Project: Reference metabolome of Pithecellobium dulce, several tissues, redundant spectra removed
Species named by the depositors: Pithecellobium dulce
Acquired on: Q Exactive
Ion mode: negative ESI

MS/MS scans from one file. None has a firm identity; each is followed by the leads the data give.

{"spectrum": "S1", "ce": 27.5, "selectedIonMz": 489.3795, "mz": [59.014, 60.017, 91.040, 355.323], "intensity": [10000, 130, 100, 180], "annotation": ["C2H3O2-", "", "", ""]}
-> Ion formula probably C27H53O7-. Estimated probability 0.78.

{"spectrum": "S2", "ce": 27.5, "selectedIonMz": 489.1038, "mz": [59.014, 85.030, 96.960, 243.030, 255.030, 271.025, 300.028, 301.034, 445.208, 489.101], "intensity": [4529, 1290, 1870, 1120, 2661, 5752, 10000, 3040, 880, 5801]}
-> Fragments with one fitting formula: 85.030 C4H5O2-, 59.014 C2H3O2-.

{"spectrum": "S3", "ce": 27.5, "selectedIonMz": 488.1562, "mz": [59.014, 71.014, 88.040, 115.004, 269.082, 327.111, 342.135, 343.117, 458.145, 488.156], "intensity": [7119, 2830, 5098, 2600, 2639, 1920, 1910, 2020, 3350, 10000], "annotation": ["C2H3O2-", "C3H3O2-", "C3H6NO2-", "C4H3O4-", "C16H13O4-", "C18H17NO5-•", "C19H20NO5-", "", "C23H24NO9-", "C24H26NO10- (precursor)"]}
-> Ion formula probably C24H26NO10-. Estimated probability 0.57.
